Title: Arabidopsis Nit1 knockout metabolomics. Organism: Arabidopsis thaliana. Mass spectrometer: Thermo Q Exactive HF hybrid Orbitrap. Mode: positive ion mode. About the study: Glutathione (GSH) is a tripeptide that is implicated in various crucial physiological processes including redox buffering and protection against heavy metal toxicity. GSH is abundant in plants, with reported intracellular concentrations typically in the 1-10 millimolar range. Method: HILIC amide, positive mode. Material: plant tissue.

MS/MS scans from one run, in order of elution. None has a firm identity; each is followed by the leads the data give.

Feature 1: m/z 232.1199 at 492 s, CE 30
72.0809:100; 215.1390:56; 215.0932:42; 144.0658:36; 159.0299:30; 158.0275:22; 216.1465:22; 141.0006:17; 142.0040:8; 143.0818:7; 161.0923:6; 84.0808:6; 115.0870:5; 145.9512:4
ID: Neutral losses: NH3 to 215.0932. Small ions: 144.0658 C6H10NO3+, 115.0870 C5H11N2O+, 84.0808 C5H10N+, 72.0809 C4H10N+. No formula scored well. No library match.

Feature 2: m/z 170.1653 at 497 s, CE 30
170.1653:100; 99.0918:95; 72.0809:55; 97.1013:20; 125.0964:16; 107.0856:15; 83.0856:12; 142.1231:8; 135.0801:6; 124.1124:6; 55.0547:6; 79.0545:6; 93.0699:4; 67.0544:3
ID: Likely formula C9H19N3 ([M+H]+, ion C9H20N3+).
Peak assignments: 170.1653 C9H20N3+ precursor; 124.1124 C8H14N+ (loss of CH6N2); 99.0918 C5H11N2+ (loss of C4H9N); 97.1013 C7H13+ (loss of C2H7N3); 93.0699 C7H9+ (loss of C2H11N3); 83.0856 C6H11+ (loss of C3H9N3); 79.0545 C6H7+ (loss of C3H13N3); 72.0809 C4H10N+ (loss of C5H10N2); 55.0547 C4H7+

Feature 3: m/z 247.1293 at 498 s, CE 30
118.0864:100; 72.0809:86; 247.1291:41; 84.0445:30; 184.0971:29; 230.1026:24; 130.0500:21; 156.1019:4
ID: [M+H]+ of C10H18N2O5, probably gamma-glutamylvaline, CC(C)C(NC(=O)CCC(N)C(=O)O)C(=O)O.
Ranked candidates for C10H18N2O5 [M+H]+: gamma-glutamylvaline, CC(C)C(NC(=O)CCC(N)C(=O)O)C(=O)O, p=71%; 2-amino-5-[[(1S)-1-carboxybutyl]amino]-5-oxopentanoic acid, CCCC(NC(=O)CCC(N)C(=O)O)C(=O)O, p=4%; not listed, p=25%
Peak assignments: 247.1291 C10H19N2O5+ precursor; 230.1026 C10H16NO5+ (loss of NH3); 184.0971 C9H14NO3+ (loss of CH5NO2); 156.1019 C8H14NO2+ (loss of C2H5NO3); 130.0500 C5H8NO3+; 118.0864 C5H12NO2+; 84.0445 C4H6NO+; 72.0809 C4H10N+ valine immonium

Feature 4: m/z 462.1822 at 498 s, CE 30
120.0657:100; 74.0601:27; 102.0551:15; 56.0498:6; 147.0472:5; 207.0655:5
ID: Small ions: 120.0657 C4H10NO3+, 102.0551 C4H8NO2+, 74.0601 C3H8NO+, 56.0498 C3H6N+. Candidate ion formulas, none certain: C19H33N3O6PS+ 0.25. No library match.

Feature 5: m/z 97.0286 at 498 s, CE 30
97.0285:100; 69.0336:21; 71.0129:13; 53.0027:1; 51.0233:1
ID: Likely formula C5H4O2 ([M+H]+, ion C5H5O2+).
Ranked candidates for C5H4O2 [M+H]+: 4-Pyrone, O=c1ccocc1, p=7%; 2,5-dioxabicyclo[4.1.0]hepta-1(6),3-diene, C1=COC2=C(C2)O1, p=5%; not listed, p=88%
Peak assignments: 97.0285 C5H5O2+ precursor; 71.0129 C3H3O2+ (loss of C2H2); 69.0336 C4H5O+ (loss of CO); 53.0027 C3HO+ (loss of C2H4O)

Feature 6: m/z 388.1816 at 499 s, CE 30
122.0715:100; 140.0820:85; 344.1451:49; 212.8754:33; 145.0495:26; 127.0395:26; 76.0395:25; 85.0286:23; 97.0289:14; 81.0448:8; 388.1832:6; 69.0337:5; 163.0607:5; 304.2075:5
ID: Small ions: 145.0495 C6H9O4+, 140.0820 C6H10N3O+, 127.0395 C6H7O3+, 122.0715 C6H8N3+, 97.0289 C5H5O2+, 85.0286 C4H5O2+, 81.0448 C4H5N2+, 76.0395 C2H6NO2+. No formula scored well. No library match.

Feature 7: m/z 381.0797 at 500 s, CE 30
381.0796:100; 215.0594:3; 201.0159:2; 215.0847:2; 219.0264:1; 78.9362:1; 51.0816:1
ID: Ion formula probably C15H18NaO10+. This scan alone may not settle the call.

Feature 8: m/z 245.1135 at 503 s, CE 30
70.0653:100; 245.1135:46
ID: Likely Prolylglutamic acid, O=C(O)CCC(NC(=O)C1CCCN1)C(=O)O or a close isomer (C10H16N2O5, [M+H]+). Likely class: Carboxylic acids and derivatives.
Ranked candidates for C10H16N2O5 [M+H]+: Prolylglutamic acid, O=C(O)CCC(NC(=O)C1CCCN1)C(=O)O, p=80%; not listed, p=20%
Peak assignments: 245.1135 C10H17N2O5+ precursor; 70.0653 C4H8N+

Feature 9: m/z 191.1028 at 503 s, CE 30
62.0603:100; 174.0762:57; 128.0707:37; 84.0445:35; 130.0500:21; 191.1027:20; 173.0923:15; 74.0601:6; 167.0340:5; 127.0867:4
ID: Tentatively n5-(2-hydroxyethyl)-l-glutamine, NC(CCC(=O)NCCO)C(=O)O (C7H14N2O4, [M+H]+). Likely class: Carboxylic acids and derivatives.
Ranked candidates for C7H14N2O4 [M+H]+: n5-(2-hydroxyethyl)-l-glutamine, NC(CCC(=O)NCCO)C(=O)O, p=65%; 2-amino-5-(2-aminoethoxy)-5-oxopentanoic acid, NCCOC(=O)CCC(N)C(=O)O, p=12%; not listed, p=23%
Peak assignments: 191.1027 C7H15N2O4+ precursor; 174.0762 C7H12NO4+ (loss of NH3); 173.0923 C7H13N2O3+ (loss of H2O); 130.0500 C5H8NO3+ (loss of C2H7NO); 128.0707 C6H10NO2+ (loss of CH5NO2); 84.0445 C4H6NO+; 74.0601 C3H8NO+; 62.0603 C2H8NO+

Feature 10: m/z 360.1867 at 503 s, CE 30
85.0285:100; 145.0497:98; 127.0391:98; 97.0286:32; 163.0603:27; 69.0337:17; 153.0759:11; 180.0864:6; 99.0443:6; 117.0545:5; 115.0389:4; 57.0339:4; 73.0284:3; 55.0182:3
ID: Likely formula C13H26O10 ([M+NH4]+, ion C13H30NO10+). The spectrum may be mixed.
Peak assignments: 180.0864 C6H14NO5+; 163.0603 C6H11O5+; 153.0759 C5H13O5+; 145.0497 C6H9O4+; 127.0391 C6H7O3+; 117.0545 C5H9O3+; 115.0389 C5H7O3+; 99.0443 C5H7O2+; 97.0286 C5H5O2+; 85.0285 C4H5O2+; 69.0337 C4H5O+

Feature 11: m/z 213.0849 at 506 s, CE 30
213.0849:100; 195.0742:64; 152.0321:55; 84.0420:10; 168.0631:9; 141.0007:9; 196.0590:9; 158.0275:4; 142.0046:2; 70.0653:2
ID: Neutral losses: NH3 to 196.0590, H2O to 195.0742, CH3NO to 168.0631, C5H7NO3 to 84.0420. No formula scored well. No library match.

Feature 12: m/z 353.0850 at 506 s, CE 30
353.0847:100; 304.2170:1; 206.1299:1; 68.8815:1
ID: Composition C11H22KO10+; not identified further. Another ion of the same compound would help confirm this.

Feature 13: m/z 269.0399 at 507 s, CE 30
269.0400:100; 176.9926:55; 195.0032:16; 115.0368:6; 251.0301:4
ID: Tentatively glycero-3-phospho-(1'-glycerol), O=P(O)(OCC(O)CO)OCC(O)CO (C6H15O8P, [M+Na]+).
Ranked candidates for C6H15O8P [M+Na]+: glycero-3-phospho-(1'-glycerol), O=P(O)(OCC(O)CO)OCC(O)CO, p=51%; bis(1,3-dihydroxypropan-2-yl) hydrogen phosphate, O=P(O)(OC(CO)CO)OC(CO)CO, p=7%; O=P(O)(OCC(O)CO)OC(CO)CO, p=4%; not listed, p=38%
Peak assignments: 269.0400 C6H15NaO8P+ precursor; 251.0301 C6H13NaO7P+ (loss of H2O); 195.0032 C3H9NaO6P+ (loss of C3H6O2); 176.9926 C3H7NaO5P+ (loss of C3H8O3); 115.0368 C3H8NaO3+

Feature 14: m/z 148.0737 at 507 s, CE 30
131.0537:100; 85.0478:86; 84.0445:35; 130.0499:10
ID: Small ions: 84.0445 C4H6NO+. No formula scored well. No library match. The spectrum may be mixed.

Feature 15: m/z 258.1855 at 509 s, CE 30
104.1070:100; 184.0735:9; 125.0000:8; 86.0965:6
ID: Candidate ion formulas, none certain: C17H24NO+ 0.89. Assuming C17H24NO+: peaks explained: 104.1070 C5H14NO+, 86.0965 C5H12N+. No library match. The spectrum may be mixed.

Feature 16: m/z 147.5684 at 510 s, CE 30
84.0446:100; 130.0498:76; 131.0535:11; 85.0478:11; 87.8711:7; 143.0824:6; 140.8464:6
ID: No formula scored well. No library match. The spectrum may be mixed.

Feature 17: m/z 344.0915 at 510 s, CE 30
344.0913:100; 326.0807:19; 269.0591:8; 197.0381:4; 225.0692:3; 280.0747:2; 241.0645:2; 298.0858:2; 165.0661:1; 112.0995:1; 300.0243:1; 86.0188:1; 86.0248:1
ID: Ion formula probably C13H18N3O6S+. This scan alone may not settle the call.
Peak assignments: 344.0913 C13H18N3O6S+ precursor; 326.0807 C13H16N3O5S+ (loss of H2O); 298.0858 C12H16N3O4S+ (loss of CH2O2); 280.0747 C12H14N3O3S+ (loss of CH2O2 + H2O); 269.0591 C11H13N2O4S+ (loss of C2H5NO2); 241.0645 C10H13N2O3S+; 225.0692 C10H13N2O2S+; 197.0381 C8H9N2O2S+; 165.0661 C8H9N2O2+

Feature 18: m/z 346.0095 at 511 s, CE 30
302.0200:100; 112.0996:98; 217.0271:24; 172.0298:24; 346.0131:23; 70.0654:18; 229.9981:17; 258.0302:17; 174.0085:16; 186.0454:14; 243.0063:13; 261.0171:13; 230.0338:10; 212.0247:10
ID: Neutral losses: CO2 to 302.0200. Small ions: 70.0654 C4H8N+. No formula scored well. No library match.

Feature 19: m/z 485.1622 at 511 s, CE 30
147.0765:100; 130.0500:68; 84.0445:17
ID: Ion formula probably C17H29N2O14+. Likely class: Carboxylic acids and derivatives.
Peak assignments: 147.0765 C5H11N2O3+; 130.0500 C5H8NO3+; 84.0445 C4H6NO+

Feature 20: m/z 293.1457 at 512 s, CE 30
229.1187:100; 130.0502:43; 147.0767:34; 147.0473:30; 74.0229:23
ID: Composition C10H21N4O6+; not identified further. This scan alone may not settle the call.

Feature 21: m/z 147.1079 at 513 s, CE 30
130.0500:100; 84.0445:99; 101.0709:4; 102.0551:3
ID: No formula scored well. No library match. The spectrum may be mixed.

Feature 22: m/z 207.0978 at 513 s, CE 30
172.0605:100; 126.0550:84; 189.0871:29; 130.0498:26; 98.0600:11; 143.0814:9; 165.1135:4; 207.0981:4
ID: Likely formula C7H14N2O5 ([M+H]+, ion C7H15N2O5+). Likely class: Carboxylic acids and derivatives.
Ranked candidates for C7H14N2O5 [M+H]+: NC(=O)CCC(NCC(O)O)C(=O)O (in silico), p=11%; CC(NC(CC(N)=O)C(=O)O)C(O)O, p=5%; 2,6-diamino-4-hydroxyheptanedioic acid, NC(CC(O)CC(N)C(=O)O)C(=O)O, p=4%; NC(O)CNC(CCC(=O)O)C(=O)O (in silico), p=3%; not listed, p=77%
Peak assignments: 207.0981 C7H15N2O5+ precursor; 189.0871 C7H13N2O4+ (loss of H2O); 172.0605 C7H10NO4+ (loss of H2O + NH3); 143.0814 C6H11N2O2+ (loss of CH2O2 + H2O); 130.0498 C5H8NO3+ (loss of C2H7NO2); 126.0550 C6H8NO2+ (loss of CH7NO3); 98.0600 C5H8NO+

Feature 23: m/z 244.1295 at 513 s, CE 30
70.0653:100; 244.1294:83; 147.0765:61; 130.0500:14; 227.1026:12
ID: Likely Pro-Gln, NC(=O)CCC(NC(=O)C1CCCN1)C(=O)O or a close isomer (C10H17N3O4, [M+H]+). Likely class: Carboxylic acids and derivatives.
Ranked candidates for C10H17N3O4 [M+H]+: Pro-Gln, NC(=O)CCC(NC(=O)C1CCCN1)C(=O)O, p=84%; not listed, p=16%
Peak assignments: 244.1294 C10H18N3O4+ precursor; 227.1026 C10H15N2O4+ (loss of NH3); 147.0765 C5H11N2O3+ (loss of C5H7NO); 130.0500 C5H8NO3+; 70.0653 C4H8N+

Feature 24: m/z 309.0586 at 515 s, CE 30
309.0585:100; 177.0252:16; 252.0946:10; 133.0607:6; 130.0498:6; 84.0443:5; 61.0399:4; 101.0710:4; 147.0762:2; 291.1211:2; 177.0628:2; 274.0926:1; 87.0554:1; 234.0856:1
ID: Small ions: 147.0762 C5H11N2O3+, 130.0498 C5H8NO3+, 101.0710 C4H9N2O+, 87.0554 C3H7N2O+, 84.0443 C4H6NO+. No formula scored well. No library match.

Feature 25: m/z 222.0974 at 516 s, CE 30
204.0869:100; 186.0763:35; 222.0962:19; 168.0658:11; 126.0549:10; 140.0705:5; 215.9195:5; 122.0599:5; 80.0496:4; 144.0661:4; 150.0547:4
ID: Tentatively N-acetylglucosamine, CC(=O)NC1C(O)OC(CO)C(O)C1O or a related isomer (C8H15NO6, [M+H]+).
Peak assignments: 222.0962 C8H16NO6+ precursor; 204.0869 C8H14NO5+ (loss of H2O); 186.0763 C8H12NO4+ (loss of 2 H2O); 168.0658 C8H10NO3+ (loss of 3 H2O); 140.0705 C7H10NO2+ (loss of CH6O4); 126.0549 C6H8NO2+ (loss of C2H8O4); 122.0599 C7H8NO+; 80.0496 C5H6N+

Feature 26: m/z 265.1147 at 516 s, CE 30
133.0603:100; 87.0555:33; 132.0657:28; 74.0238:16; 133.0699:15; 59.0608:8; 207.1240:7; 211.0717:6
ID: Ion formula probably C8H17N4O6+. Likely class: Carboxylic acids and derivatives.
Peak assignments: 133.0603 C4H9N2O3+; 132.0657 C5H10NO3+; 87.0555 C3H7N2O+; 74.0238 C2H4NO2+; 59.0608 C2H7N2+

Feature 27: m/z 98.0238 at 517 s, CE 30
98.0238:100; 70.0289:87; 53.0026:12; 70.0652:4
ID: Likely formula C4H3NO2 ([M+H]+, ion C4H4NO2+).
Ranked candidates for C4H3NO2 [M+H]+: Maleimide, O=C1C=CC(=O)N1, p=39%; 5-iminofuran-2-one, N=C1C=CC(=O)O1, p=9%; 3-iminocyclobutane-1,2-dione, N=C1CC(=O)C1=O, p=7%; 1H-pyrrole-2,3-dione, O=C1C=CNC1=O, p=6%; 3-iminofuran-2-one, N=C1C=COC1=O, p=3%; not listed, p=36%
Peak assignments: 98.0238 C4H4NO2+ precursor; 70.0289 C3H4NO+ (loss of CO); 53.0026 C3HO+ (loss of CH3NO)

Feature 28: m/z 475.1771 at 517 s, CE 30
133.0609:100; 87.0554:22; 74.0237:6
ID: Candidate ion formulas, none certain: C29H23N4O3+ 0.51. If right, neutral C29H22N4O3, [M+H]+. Assuming C29H23N4O3+: peaks explained: 133.0609 C4H9N2O3+, 87.0554 C3H7N2O+, 74.0237 C2H4NO2+. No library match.

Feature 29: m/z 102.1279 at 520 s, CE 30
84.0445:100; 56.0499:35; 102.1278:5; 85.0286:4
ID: Composition C6H16N+; not identified further. Much of the strong signal is not assigned to this ion. The spectrum may be mixed.
